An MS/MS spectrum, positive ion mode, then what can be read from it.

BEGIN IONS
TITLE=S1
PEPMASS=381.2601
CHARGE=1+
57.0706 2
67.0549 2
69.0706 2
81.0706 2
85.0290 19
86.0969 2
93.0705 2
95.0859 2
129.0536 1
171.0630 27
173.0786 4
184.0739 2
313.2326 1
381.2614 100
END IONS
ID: C20H38NaO5+; most likely C20H38O5 as [M+Na]+. No structure assigned. This ion alone may not settle the call. Confidence 0.73. Observed at 174 s.
Assigned peaks: 381.2614: precursor; 173.0786: C6H14NaO4+; 171.0630: C6H12NaO4+; 129.0536: C4H10NaO3+; 95.0859: C7H11+; 93.0705: C7H9+; 85.0290: C4H5O2+; 81.0706: C6H9+; 69.0706: C5H9+; 67.0549: C5H7+; 57.0706: C4H9+

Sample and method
Source: Mus musculus
Mass spectrometer: Q Exactive Plus
Study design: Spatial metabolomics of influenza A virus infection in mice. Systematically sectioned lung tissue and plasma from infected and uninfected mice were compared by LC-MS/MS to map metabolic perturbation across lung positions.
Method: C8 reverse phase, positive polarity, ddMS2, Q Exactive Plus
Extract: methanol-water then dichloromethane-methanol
Latitude and longitude as deposited: 35.19 N, 97.44 W
Health: influenza
Treatment: influenza A virus infection
Material: lung tissue
Study: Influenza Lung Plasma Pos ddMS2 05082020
